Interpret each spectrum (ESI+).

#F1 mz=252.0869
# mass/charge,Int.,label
79.0549,5,C6H7+ from *c1ccccc1
98.0607,4,C5H8NO+
98.9848,6,
103.0548,7,C8H7+
104.0347,8,C3H6NO3+
107.0497,14,C7H7O+
118.0655,10,C8H8N+
120.0811,100,C8H10N+ phenylalanine immonium
131.0496,5,C9H7O+
136.0619,79,
146.0602,18,C9H8NO+
188.0709,18,C11H10NO2+
192.0656,5,C10H10NO3+ from *C(=O)NC(Cc1ccccc1)C(=O)O
206.0814,67,C11H12NO3+
234.1351,13,
Interpretation: [M+H]+ of C12H13NO5, probably n-carboxyacetyl-d-phenylalanine, O=C(O)CC(=O)NC(Cc1ccccc1)C(=O)O. Collision energy 27.5.
Chance of each structure for C12H13NO5 [M+H]+: n-carboxyacetyl-d-phenylalanine, O=C(O)CC(=O)NC(Cc1ccccc1)C(=O)O 0.71 | something else 0.29

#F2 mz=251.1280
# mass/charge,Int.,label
67.0550,10,C5H7+
69.0344,5,C4H5O+
69.0707,5,C5H9+
71.0500,8,C4H7O+
79.0549,8,C6H7+
81.0706,10,C6H9+
91.0548,8,C7H7+
93.0705,11,C7H9+
95.0498,9,C6H7O+
95.0860,7,C7H11+
97.0653,5,C6H9O+
98.9847,100,
99.0447,5,C5H7O2+
105.0703,17,C8H9+
107.0495,5,C7H7O+
107.0860,9,C8H11+
109.0652,8,C7H9O+
117.0700,5,C9H9+
119.0860,9,C9H11+
121.0651,7,C8H9O+
121.1017,7,C9H13+
131.0859,9,C10H11+
133.1012,4,C10H13+
145.1012,25,C11H13+
147.0805,6,C10H11O+
159.1170,13,C12H15+
163.1120,9,C11H15O+
173.0964,9,C12H13O+
174.9922,6,
187.1119,25,C13H15O+
191.1067,9,C12H15O2+
205.1225,14,C13H17O2+
215.1068,21,C14H15O2+
233.1174,13,C14H17O3+
233.1530,7,
251.1272,9,C14H19O4+ (precursor)
Interpretation: Ion formula C14H19O4+; adduct and structure open. Collision energy 27.5.

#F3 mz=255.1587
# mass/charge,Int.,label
53.0392,5,C4H5+
55.0186,4,C3H3O+
55.0551,25,C4H7+
57.0344,45,C3H5O+
57.0706,7,C4H9+
67.0551,72,C5H7+
69.0707,22,C5H9+
71.0133,5,C3H3O2+
71.0497,7,C4H7O+
79.0550,65,C6H7+
81.0343,10,C5H5O+
81.0706,33,C6H9+
83.0499,22,C5H7O+
83.0860,6,C6H11+
85.0652,5,C5H9O+
91.0549,30,C7H7+
93.0705,76,C7H9+
95.0494,6,C6H7O+
95.0862,14,C7H11+
97.0653,21,C6H9O+
97.1018,18,C7H13+
98.9847,21,
99.0806,5,C6H11O+
105.0699,5,C8H9+
107.0860,55,C8H11+
109.1015,9,C8H13+
117.0700,8,C9H9+
119.0859,12,C9H11+
121.1013,14,C9H13+
133.1009,6,C10H13+
135.1170,100,C10H15+
137.0959,4,C9H13O+
145.1012,16,C11H13+
163.1120,12,C11H15O+
181.1223,17,C11H17O2+
255.1586,85,C14H23O4+ (precursor)
Interpretation: C14H23O4+; most likely C14H22O4 as [M+H]+. No structure assigned. Collision energy 27.5.

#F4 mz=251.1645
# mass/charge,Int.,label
57.0708,5,C4H9+
67.0551,5,C5H7+
71.0500,57,C4H7O+
79.0550,6,C6H7+
81.0707,9,C6H9+
83.0498,12,C5H7O+
91.0549,5,C7H7+
93.0705,10,C7H9+
95.0497,13,C6H7O+
95.0862,9,C7H11+
97.0653,9,C6H9O+
98.9847,100,
105.0704,7,C8H9+
107.0860,10,C8H11+
109.1016,5,C8H13+
119.0859,5,C9H11+
121.1016,13,C9H13+
123.0805,5,C8H11O+
123.1175,5,C9H15+
125.0600,31,C7H9O2+
131.0859,5,C10H11+
133.1014,4,C10H13+
135.1171,4,C10H15+
145.1012,8,C11H13+
149.0963,9,C10H13O+
151.0757,7,C9H11O2+
163.1119,41,C11H15O+
174.9925,5,
181.1223,18,C11H17O2+
233.1538,11,C15H21O2+
251.1642,72,C15H23O3+ (precursor)
Interpretation: C15H23O3+; most likely C15H22O3 as [M+H]+. No structure assigned. Collision energy 27.5.

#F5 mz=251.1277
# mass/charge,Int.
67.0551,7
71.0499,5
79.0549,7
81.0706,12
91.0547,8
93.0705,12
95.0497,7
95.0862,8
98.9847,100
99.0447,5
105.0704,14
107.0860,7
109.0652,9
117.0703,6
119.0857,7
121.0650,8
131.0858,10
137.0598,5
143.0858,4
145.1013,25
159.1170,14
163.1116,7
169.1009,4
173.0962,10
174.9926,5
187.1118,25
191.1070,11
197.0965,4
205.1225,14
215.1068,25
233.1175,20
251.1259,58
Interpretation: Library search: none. Formula: undetermined. Precursor loses H2O to 233.1175, 2 H2O to 215.1068, CH2O2 + H2O to 187.1118, C6H10O4 to 105.0704. Small ions: 159.1170 C12H15+, 145.1013 C11H13+, 131.0858 C10H11+, 121.0650 C8H9O+, 119.0857 C9H11+, 117.0703 C9H9+, 109.0652 C7H9O+, 107.0860 C8H11+, 105.0704 C8H9+, 99.0447 C5H7O2+, 95.0862 C7H11+, 95.0497 C6H7O+, 93.0705 C7H9+, 91.0547 C7H7+, 81.0706 C6H9+, 79.0549 C6H7+. Collision energy 27.5.

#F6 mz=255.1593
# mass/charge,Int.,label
53.0393,4,C4H5+
55.0551,25,C4H7+
57.0344,42,C3H5O+
67.0551,68,C5H7+
69.0708,18,C5H9+
71.0136,6,C3H3O2+
71.0500,7,C4H7O+
79.0550,62,C6H7+
81.0341,8,C5H5O+
81.0706,35,C6H9+
83.0499,20,C5H7O+
83.0861,7,C6H11+
85.0656,5,C5H9O+
91.0549,25,C7H7+
93.0705,70,C7H9+
95.0496,6,C6H7O+
95.0862,13,C7H11+
97.0653,20,C6H9O+
97.1017,18,C7H13+
98.9847,11,
105.0704,7,C8H9+
107.0860,48,C8H11+
109.1017,9,C8H13+
117.0701,7,C9H9+
119.0858,11,C9H11+
121.1015,14,C9H13+
133.1018,5,C10H13+
135.1170,100,C10H15+
145.1012,16,C11H13+
153.1270,5,C10H17O+
163.1118,14,C11H15O+
181.1225,24,C11H17O2+
227.0826,5,
227.1183,10,
240.0907,5,
255.1585,62,C14H23O4+ (precursor)
Interpretation: C14H23O4+; most likely C14H22O4 as [M+H]+. No structure assigned. Collision energy 27.5.

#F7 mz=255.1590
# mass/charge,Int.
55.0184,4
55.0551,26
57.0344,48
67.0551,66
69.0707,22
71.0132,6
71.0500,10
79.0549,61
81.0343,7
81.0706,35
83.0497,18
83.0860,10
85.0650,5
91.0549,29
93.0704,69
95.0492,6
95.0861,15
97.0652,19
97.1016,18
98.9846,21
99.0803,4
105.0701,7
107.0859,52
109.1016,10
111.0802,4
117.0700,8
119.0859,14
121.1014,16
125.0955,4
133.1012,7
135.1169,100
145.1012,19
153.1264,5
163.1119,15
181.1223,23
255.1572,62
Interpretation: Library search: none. Formula: undetermined. Small ions: 163.1119 C11H15O+, 135.1169 C10H15+, 133.1012 C10H13+, 121.1014 C9H13+, 119.0859 C9H11+, 109.1016 C8H13+, 107.0859 C8H11+, 105.0701 C8H9+, 97.1016 C7H13+, 97.0652 C6H9O+, 95.0861 C7H11+, 95.0492 C6H7O+, 93.0704 C7H9+, 91.0549 C7H7+, 83.0860 C6H11+, 83.0497 C5H7O+, 81.0706 C6H9+, 81.0343 C5H5O+, 79.0549 C6H7+, 71.0132 C3H3O2+. Collision energy 27.5.

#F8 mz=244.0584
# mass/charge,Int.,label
112.0510,100,C4H6N3O+
244.0588,30,C8H10N3O6+ (precursor)
Interpretation: Best ion formula, uncertain: C8H10N3O6+. Collision energy 27.5.

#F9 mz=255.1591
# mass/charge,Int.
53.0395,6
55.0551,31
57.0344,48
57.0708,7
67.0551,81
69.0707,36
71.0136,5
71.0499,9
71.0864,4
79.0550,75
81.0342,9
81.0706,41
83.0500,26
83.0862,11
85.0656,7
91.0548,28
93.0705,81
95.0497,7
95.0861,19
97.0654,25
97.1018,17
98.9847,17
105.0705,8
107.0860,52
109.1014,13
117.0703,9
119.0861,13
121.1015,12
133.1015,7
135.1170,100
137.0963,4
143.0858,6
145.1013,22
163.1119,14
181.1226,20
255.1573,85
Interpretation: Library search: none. Formula: undetermined. Precursor loses C6H10O4 to 109.1014. Small ions: 163.1119 C11H15O+, 135.1170 C10H15+, 133.1015 C10H13+, 121.1015 C9H13+, 119.0861 C9H11+, 109.1014 C8H13+, 107.0860 C8H11+, 105.0705 C8H9+, 97.1018 C7H13+, 97.0654 C6H9O+, 95.0861 C7H11+, 95.0497 C6H7O+, 93.0705 C7H9+, 91.0548 C7H7+, 85.0656 C5H9O+, 83.0862 C6H11+, 83.0500 C5H7O+, 81.0706 C6H9+, 81.0342 C5H5O+, 79.0550 C6H7+, 71.0499 C4H7O+. Collision energy 27.5.

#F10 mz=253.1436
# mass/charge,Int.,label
67.0551,18,C5H7+
69.0707,12,C5H9+
79.0549,24,C6H7+
81.0707,55,C6H9+
83.0498,11,C5H7O+
91.0549,25,C7H7+
93.0705,52,C7H9+
95.0498,18,C6H7O+
95.0862,27,C7H11+
97.0654,21,C6H9O+
98.9848,100,
99.0447,9,C5H7O2+
105.0704,35,C8H9+
107.0861,22,C8H11+
109.0290,12,C6H5O2+
109.0653,31,C7H9O+
119.0859,20,C9H11+
121.0651,87,C8H9O+
123.0444,10,C7H7O2+
127.0757,13,C7H11O2+
133.1015,21,C10H13+
135.0805,16,C9H11O+
139.0756,27,C8H11O2+
143.0858,11,C11H11+
147.1170,29,C11H15+
157.1012,18,C12H13+
161.1326,14,C12H17+
171.1172,18,C13H15+
175.1120,28,C12H15O+
189.1275,31,C13H17O+
193.1227,25,C12H17O2+
199.1119,36,C14H15O+
207.1382,15,C13H19O2+
217.1224,99,C14H17O2+
235.1330,68,C14H19O3+
253.1434,48,C14H21O4+ (precursor)
Interpretation: Ion formula C14H21O4+; adduct and structure open. Collision energy 27.5.

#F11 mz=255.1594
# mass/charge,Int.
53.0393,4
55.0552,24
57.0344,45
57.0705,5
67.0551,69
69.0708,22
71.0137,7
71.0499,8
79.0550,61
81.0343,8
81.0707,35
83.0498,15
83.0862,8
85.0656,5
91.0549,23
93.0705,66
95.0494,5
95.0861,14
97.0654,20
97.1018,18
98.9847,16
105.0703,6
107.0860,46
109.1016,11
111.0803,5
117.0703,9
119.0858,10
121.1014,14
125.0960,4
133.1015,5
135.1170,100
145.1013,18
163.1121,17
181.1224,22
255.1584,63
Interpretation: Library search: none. Formula: undetermined. Precursor loses C6H10O4 to 109.1016. Small ions: 163.1121 C11H15O+, 135.1170 C10H15+, 133.1015 C10H13+, 121.1014 C9H13+, 119.0858 C9H11+, 109.1016 C8H13+, 107.0860 C8H11+, 105.0703 C8H9+, 97.1018 C7H13+, 97.0654 C6H9O+, 95.0861 C7H11+, 93.0705 C7H9+, 91.0549 C7H7+, 85.0656 C5H9O+, 83.0862 C6H11+, 83.0498 C5H7O+, 81.0707 C6H9+, 81.0343 C5H5O+, 79.0550 C6H7+. Collision energy 27.5.

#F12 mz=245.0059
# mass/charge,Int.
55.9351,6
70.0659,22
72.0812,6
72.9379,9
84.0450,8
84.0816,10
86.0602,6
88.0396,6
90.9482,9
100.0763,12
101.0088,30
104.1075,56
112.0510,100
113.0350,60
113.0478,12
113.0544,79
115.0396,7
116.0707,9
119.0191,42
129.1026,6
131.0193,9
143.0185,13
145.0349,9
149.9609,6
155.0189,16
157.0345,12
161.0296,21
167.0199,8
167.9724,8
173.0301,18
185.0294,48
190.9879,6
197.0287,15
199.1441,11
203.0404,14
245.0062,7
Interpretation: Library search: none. Formula: undetermined. Small ions: 113.0350 C4H5N2O2+, 112.0510 C4H6N3O+, 88.0396 C3H6NO2+, 84.0450 C4H6NO+. Collision energy 27.5.

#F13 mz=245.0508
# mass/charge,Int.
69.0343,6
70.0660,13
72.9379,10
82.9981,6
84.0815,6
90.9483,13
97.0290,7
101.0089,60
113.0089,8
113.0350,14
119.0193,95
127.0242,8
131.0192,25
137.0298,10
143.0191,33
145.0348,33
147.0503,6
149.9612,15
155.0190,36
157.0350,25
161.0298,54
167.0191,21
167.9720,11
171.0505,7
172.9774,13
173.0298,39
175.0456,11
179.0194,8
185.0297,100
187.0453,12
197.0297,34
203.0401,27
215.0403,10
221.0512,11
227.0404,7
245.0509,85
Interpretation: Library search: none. Formula: undetermined. Precursor loses C2H2O to 203.0401, C2H4O2 to 185.0297. Small ions: 113.0350 C4H5N2O2+. Collision energy 27.5.

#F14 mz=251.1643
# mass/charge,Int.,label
55.0551,8,C4H7+
67.0551,24,C5H7+
69.0707,7,C5H9+
79.0550,28,C6H7+
81.0706,28,C6H9+
91.0549,36,C7H7+
93.0705,17,C7H9+
95.0497,8,C6H7O+
95.0861,14,C7H11+
98.9847,100,
105.0704,30,C8H9+
107.0495,11,C7H7O+
107.0861,8,C8H11+
109.0651,7,C7H9O+
109.1015,6,C8H13+
117.0701,12,C9H9+
119.0859,22,C9H11+
121.0649,4,C8H9O+
121.1016,5,C9H13+
131.0857,20,C10H11+
133.1015,6,C10H13+
145.1015,6,C11H13+
171.1179,5,C13H15+
174.9926,5,
187.1482,5,C14H19+
197.1328,5,C15H17+
233.1537,25,C15H21O2+
251.1647,8,C15H23O3+ (precursor)
Interpretation: Ion formula C15H23O3+; adduct and structure open. Collision energy 27.5.

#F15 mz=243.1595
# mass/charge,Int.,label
57.0708,100,C4H9+
81.0706,4,C6H9+
85.0655,81,C5H9O+
243.1589,37,C13H23O4+ (precursor)
Interpretation: Best ion formula, uncertain: C13H23O4+. Collision energy 27.5.

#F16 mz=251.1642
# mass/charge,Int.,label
55.0551,10,C4H7+
67.0551,16,C5H7+
71.0500,53,C4H7O+
79.0550,13,C6H7+
81.0706,15,C6H9+
83.0498,11,C5H7O+
83.0864,11,C6H11+
85.0654,10,C5H9O+
91.0548,14,C7H7+
93.0704,18,C7H9+
95.0497,20,C6H7O+
95.0861,19,C7H11+
97.0654,16,C6H9O+
98.9847,100,
105.0704,20,C8H9+
107.0859,20,C8H11+
109.0654,11,C7H9O+
109.1016,15,C8H13+
119.0859,34,C9H11+
121.1015,33,C9H13+
123.0804,11,C8H11O+
125.0599,19,C7H9O2+
131.0857,12,C10H11+
133.1013,11,C10H13+
137.0962,43,C9H13O+
145.1014,30,C11H13+
147.0805,68,C10H11O+
147.1168,17,C11H15+
149.0962,15,C10H13O+
163.1118,52,C11H15O+
179.1432,17,C12H19O+
181.1224,13,C11H17O2+
191.1431,10,C13H19O+
215.1428,11,C15H19O+
233.1536,56,C15H21O2+
251.1642,79,C15H23O3+ (precursor)
Interpretation: C15H23O3+; most likely C15H22O3 as [M+H]+. No structure assigned. Collision energy 27.5.

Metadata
Species named by the depositors: Canna indica
Instrument: Q Exactive
Dataset: Reference metabolome of Canna indica, several tissues, redundant spectra removed
